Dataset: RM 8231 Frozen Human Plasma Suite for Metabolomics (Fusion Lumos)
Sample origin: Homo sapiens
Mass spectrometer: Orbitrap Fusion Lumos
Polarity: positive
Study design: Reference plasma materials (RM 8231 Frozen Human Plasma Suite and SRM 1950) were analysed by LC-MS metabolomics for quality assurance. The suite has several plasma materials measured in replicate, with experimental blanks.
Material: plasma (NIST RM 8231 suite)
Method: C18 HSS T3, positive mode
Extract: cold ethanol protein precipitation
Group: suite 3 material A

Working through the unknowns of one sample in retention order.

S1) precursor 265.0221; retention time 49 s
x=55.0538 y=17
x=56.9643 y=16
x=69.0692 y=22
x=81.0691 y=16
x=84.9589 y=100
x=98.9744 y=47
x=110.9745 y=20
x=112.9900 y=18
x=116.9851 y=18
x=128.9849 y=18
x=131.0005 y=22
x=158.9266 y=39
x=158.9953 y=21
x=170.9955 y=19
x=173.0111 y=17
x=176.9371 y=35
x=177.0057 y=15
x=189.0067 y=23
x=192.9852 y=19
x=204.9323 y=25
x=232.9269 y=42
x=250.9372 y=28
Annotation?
Neutral losses: C6H12O6 to 84.9589. Fragments with one fitting formula: 55.0538 C4H7+. Formula: undetermined. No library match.

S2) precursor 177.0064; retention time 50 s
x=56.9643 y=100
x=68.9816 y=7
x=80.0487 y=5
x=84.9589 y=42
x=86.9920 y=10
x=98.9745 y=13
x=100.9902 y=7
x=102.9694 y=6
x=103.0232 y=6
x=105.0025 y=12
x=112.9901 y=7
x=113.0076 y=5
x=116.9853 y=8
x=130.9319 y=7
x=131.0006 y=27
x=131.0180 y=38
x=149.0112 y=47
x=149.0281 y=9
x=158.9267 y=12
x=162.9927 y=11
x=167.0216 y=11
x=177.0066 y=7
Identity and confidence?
Likely metal adduct ion. Confidence 0.64.

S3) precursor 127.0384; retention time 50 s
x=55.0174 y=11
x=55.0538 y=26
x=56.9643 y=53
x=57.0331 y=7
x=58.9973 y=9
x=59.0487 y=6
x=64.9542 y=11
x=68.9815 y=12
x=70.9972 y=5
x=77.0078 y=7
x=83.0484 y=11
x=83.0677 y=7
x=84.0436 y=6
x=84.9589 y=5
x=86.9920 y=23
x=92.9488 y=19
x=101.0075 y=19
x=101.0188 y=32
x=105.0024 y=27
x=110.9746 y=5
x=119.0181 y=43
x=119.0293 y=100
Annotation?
Composition C6H7O3+; not identified further. This scan alone may not settle the call. Some main peaks are unassigned, so the spectrum may be mixed.

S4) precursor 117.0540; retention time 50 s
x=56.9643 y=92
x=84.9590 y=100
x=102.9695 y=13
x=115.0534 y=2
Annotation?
Tentative composition C5H9O3+. The call may need more than this one scan. Some main peaks are unassigned, so the spectrum may be mixed.

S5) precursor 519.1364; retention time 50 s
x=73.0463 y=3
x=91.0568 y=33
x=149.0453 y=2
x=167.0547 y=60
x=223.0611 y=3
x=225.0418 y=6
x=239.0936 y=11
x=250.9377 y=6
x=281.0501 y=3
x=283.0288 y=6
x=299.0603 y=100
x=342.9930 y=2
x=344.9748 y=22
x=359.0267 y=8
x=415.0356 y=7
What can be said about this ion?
Likely siloxane background ion. Confidence 0.95.

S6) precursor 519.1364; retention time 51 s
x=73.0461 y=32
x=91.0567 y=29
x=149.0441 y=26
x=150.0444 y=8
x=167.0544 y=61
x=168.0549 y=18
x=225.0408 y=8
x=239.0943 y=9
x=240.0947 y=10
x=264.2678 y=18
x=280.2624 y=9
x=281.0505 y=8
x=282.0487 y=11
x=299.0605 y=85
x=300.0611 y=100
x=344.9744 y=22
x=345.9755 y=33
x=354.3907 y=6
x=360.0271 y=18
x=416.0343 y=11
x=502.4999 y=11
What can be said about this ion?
Likely siloxane background ion. Confidence 0.95.

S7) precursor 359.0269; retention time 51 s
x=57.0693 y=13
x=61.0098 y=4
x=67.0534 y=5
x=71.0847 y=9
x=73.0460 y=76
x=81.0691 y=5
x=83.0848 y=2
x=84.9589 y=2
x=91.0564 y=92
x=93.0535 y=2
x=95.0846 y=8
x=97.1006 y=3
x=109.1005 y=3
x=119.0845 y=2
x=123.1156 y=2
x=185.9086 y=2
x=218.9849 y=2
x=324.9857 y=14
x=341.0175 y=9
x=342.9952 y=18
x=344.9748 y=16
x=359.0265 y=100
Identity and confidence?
Fragments with one fitting formula: 95.0846 C7H11+, 81.0691 C6H9+, 71.0847 C5H11+, 67.0534 C5H7+, 57.0693 C4H9+. Formula: undetermined. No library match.

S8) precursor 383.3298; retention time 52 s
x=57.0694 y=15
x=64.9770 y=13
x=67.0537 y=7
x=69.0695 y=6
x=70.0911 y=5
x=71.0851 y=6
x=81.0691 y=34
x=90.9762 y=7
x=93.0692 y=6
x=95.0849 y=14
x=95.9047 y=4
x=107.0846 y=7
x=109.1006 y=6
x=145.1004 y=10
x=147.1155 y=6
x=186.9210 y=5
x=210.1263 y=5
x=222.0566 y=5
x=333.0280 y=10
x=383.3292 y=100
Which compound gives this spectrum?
Tentative composition C27H43O+. Confidence 0.74.
Annotated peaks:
- 383.3292 = C27H43O+ precursor
- 147.1155 = C11H15+
- 145.1004 = C11H13+
- 109.1006 = C8H13+
- 107.0846 = C8H11+
- 95.0849 = C7H11+
- 93.0692 = C7H9+
- 81.0691 = C6H9+
- 71.0851 = C5H11+
- 69.0695 = C5H9+
- 67.0537 = C5H7+
- 57.0694 = C4H9+
Structure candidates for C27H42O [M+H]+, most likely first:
- 3,5-cholestadien-7-one, CC(C)CCCC(C)C1CCC2C3C(=O)C=C4C=CCCC4(C)C3CCC12C: 13%
- CC(C)CCCC(C)C1CCC2C3CC(=O)C4=CC=CCC4(C)C3CCC12C: 7%
- CC(C)CCCC(C)C1CCC2C3C(C=O)=C4C=CCCC4(C)C3CCC12C: 5%
- other: 75%

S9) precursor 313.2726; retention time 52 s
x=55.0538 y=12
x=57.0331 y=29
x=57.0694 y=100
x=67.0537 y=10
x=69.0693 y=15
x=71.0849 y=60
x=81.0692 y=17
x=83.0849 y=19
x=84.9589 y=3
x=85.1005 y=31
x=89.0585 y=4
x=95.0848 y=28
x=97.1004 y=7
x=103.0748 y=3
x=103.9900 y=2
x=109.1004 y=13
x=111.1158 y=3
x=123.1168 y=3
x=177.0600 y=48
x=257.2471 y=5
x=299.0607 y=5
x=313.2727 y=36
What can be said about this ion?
Tentatively the lipid MG 16:0 (C19H38O4, [M+H-H2O]+). Confidence 0.65.
Annotated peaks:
- 313.2727 = C19H37O3+ precursor
- 109.1004 = C8H13+
- 97.1004 = C7H13+
- 95.0848 = C7H11+
- 85.1005 = C6H13+
- 83.0849 = C6H11+
- 81.0692 = C6H9+
- 71.0849 = C5H11+
- 69.0693 = C5H9+
- 67.0537 = C5H7+
- 57.0694 = C4H9+
- 57.0331 = C3H5O+
- 55.0538 = C4H7+

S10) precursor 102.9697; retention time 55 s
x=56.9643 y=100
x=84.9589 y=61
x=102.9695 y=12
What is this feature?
Probably not a sample metabolite as such: calcium adduct ion, CaCH3O3+. Confidence 0.91.

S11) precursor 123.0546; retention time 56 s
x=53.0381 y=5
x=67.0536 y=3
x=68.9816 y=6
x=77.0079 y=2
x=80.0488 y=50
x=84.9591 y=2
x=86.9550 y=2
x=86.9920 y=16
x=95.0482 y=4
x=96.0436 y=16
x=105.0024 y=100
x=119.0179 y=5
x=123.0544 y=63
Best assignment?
Composition C6H7N2O+; not identified further.

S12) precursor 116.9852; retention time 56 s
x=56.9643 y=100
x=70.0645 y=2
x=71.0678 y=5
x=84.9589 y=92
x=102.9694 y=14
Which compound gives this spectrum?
Likely inorganic or metal-containing ion. Confidence 0.80.

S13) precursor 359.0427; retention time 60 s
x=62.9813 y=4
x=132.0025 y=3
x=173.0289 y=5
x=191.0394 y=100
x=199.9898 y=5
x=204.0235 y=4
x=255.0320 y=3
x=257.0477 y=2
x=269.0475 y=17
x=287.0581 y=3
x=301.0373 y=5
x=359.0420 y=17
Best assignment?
Ranked ion formulas (unconfirmed): C15H11N4O5S+ (score 0.56, explains 84%); C9H12N4NaO10+ (score 0.44, explains 90%). Top candidate: [M+H]+ of C15H10N4O5S. Assuming C15H11N4O5S+: fragments: 301.0373 C13H9N4O3S+, 269.0475 C13H9N4OS+, 173.0289 C4H5N4O4+. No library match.

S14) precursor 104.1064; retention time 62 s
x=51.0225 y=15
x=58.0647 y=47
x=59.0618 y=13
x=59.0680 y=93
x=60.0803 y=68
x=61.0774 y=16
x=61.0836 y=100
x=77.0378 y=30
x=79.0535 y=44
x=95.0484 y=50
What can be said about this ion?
Composition C5H14NO+; not identified further. May be an in-source fragment. Some main peaks are unassigned, so the spectrum may be mixed.

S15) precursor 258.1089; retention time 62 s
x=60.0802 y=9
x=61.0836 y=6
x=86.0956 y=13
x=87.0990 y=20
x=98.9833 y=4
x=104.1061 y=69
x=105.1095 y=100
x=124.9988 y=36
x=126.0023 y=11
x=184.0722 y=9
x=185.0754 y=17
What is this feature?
Composition C8H21NO6P+; not identified further. Some main peaks are unassigned, so the spectrum may be mixed.

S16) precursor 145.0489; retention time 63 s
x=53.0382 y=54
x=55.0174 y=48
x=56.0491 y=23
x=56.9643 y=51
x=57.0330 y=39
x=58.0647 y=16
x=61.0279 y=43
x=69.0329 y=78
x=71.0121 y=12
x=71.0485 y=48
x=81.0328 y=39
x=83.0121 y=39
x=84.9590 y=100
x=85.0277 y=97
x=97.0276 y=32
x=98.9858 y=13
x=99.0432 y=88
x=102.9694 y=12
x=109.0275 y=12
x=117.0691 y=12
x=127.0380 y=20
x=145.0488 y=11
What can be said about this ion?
Composition C6H9O4+; not identified further. Confidence 1.00.
Annotated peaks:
- 145.0488 = C6H9O4+ precursor
- 127.0380 = C6H7O3+ (loss of H2O)
- 109.0275 = C6H5O2+ (loss of 2 H2O)
- 99.0432 = C5H7O2+ (loss of CH2O2)
- 97.0276 = C5H5O2+ (loss of CH4O2)
- 85.0277 = C4H5O2+ (loss of C2H4O2)
- 83.0121 = C4H3O2+ (loss of C2H6O2)
- 81.0328 = C5H5O+ (loss of CH2O2 + H2O)
- 71.0485 = C4H7O+ (loss of C2H2O3)
- 71.0121 = C3H3O2+ (loss of C3H6O2)
- 69.0329 = C4H5O+ (loss of C2H4O3)
- 61.0279 = C2H5O2+ (loss of C4H4O2)
- 57.0330 = C3H5O+ (loss of C3H4O3)
- 55.0174 = C3H3O+ (loss of C3H6O3)
- 53.0382 = C4H5+ (loss of C2H4O4)

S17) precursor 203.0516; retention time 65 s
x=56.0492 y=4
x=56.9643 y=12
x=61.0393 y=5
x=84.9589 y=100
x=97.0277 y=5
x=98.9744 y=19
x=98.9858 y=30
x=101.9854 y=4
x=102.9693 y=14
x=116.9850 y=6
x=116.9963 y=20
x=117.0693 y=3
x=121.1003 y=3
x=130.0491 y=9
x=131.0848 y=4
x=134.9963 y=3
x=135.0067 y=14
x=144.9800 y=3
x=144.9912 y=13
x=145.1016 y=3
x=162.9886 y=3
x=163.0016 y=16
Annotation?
Probably not a sample metabolite as such: calcium adduct ion, CaC6H15N2OS+. Confidence 0.66.

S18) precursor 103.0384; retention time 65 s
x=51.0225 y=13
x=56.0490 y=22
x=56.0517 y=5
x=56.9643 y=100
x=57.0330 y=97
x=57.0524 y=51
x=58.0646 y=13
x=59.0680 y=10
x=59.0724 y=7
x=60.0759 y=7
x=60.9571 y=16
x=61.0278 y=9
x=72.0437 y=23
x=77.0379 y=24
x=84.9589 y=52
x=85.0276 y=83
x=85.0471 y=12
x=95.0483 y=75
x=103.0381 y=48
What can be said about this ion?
Composition C4H7O3+; not identified further. May be an in-source fragment. Some main peaks are unassigned, so the spectrum may be mixed.

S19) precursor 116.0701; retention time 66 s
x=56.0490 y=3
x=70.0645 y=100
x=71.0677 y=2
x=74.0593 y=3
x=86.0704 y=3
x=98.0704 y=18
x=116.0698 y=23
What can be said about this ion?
Likely Proline, O=C(O)C1CCCN1 or a close isomer (C5H9NO2, [M+H]+). Class: Carboxylic acids and derivatives. Confidence 0.81.
Annotated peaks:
- 116.0698 = C5H10NO2+ precursor
- 70.0645 = C4H8N+ (loss of CH2O2)
Structure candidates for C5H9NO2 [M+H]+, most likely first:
- Proline, O=C(O)C1CCCN1: 46%
- other: 54%

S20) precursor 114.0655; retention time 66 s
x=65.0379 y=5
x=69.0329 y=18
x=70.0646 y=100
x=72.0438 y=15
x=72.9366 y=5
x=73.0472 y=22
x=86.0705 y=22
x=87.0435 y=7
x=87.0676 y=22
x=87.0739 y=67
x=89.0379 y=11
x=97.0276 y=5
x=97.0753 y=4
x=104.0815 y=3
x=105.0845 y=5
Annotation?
Composition C4H8N3O+; not identified further. This scan alone may not settle the call.

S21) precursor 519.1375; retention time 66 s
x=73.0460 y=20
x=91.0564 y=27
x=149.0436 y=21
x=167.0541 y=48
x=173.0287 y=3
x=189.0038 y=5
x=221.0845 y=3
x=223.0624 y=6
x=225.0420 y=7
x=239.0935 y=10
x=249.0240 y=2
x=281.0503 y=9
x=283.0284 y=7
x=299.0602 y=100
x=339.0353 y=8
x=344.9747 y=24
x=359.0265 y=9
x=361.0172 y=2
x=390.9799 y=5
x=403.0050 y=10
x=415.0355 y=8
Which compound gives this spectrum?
Likely siloxane background ion. Confidence 0.95.

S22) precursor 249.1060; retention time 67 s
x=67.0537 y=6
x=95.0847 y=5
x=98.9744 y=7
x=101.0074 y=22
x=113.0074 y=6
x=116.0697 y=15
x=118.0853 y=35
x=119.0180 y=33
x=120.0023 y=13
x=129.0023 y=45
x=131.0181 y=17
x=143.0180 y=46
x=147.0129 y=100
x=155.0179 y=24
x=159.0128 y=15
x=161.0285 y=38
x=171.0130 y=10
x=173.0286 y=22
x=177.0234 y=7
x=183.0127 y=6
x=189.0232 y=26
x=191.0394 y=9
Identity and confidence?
Tentative composition C8H14N6NaO2+. This ion alone may not settle the call. Some main peaks are unassigned, so the spectrum may be mixed.
